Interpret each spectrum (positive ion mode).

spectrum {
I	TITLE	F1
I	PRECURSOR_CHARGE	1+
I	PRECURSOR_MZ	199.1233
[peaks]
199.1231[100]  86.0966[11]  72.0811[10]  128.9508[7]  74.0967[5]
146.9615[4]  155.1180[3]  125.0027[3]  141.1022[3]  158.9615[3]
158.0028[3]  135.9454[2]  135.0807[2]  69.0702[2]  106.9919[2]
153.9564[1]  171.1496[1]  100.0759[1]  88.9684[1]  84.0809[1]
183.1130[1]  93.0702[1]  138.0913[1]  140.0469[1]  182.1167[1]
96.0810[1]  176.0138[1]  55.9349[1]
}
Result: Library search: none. No formula scored well. Low-mass fragments fit 93.0702 C7H9+, 74.0967 C4H12N+, 69.0702 C5H9+. tR 124 s.

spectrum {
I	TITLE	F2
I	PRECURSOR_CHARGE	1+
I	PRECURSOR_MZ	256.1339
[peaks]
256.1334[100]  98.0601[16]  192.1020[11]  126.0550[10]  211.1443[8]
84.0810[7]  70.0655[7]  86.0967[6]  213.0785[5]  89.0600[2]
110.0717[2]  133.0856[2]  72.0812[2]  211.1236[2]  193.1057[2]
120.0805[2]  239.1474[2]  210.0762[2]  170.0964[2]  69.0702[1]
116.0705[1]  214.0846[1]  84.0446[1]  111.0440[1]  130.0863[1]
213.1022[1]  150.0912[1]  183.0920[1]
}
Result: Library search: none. No formula scored well. Low-mass fragments fit 170.0964 C12H12N+, 120.0805 C8H10N+, 89.0600 C4H9O2+, 86.0967 C5H12N+, 84.0810 C5H10N+, 84.0446 C4H6NO+, 72.0812 C4H10N+, 70.0655 C4H8N+, 69.0702 C5H9+. Possible markers: 86.0967 (leucine or isoleucine immonium), 84.0810 (lysine or pipecolate immonium), 70.0655 (proline immonium). tR 124 s.

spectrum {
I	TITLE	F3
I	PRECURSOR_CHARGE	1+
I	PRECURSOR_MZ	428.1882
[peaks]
70.0655[100] [C4H8N+]  229.1548[93]  248.1257[71] [C12H19NNaO3+]  215.1394[42]  86.0966[31] [C5H12N+]
428.1888[31] [C18H31NNaO9+ precursor]  173.1288[17]  72.0811[16] [C4H10N+]  116.0707[12] [C5H10NO2+]  84.0809[12] [C5H10N+]
203.0524[10] [C6H12NaO6+]  249.1290[9]  250.1414[9] [C12H21NNaO3+]  187.1441[7]  201.1235[6]
120.0808[6] [C8H10N+]  130.0863[5] [C6H12NO2+]  74.0604[5] [C3H8NO+]  110.0713[5]  84.0445[4] [C4H6NO+]
183.1489[4]  101.0710[4]  147.1129[4]  136.0762[3]  216.1427[3]
185.1649[3]  102.0551[3]  129.1023[2]
}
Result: Ion C18H31NNaO9+, likely [M+Na]+ of C18H31NO9; structure open. This scan alone may not settle the call. Estimated probability 0.77. tR 125 s.

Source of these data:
Source: Mus musculus
Acquired on: QExactive
Time: 1 week
Strain: DBA/2J
Material: feces
Data set: Mouse Paroxetine administration
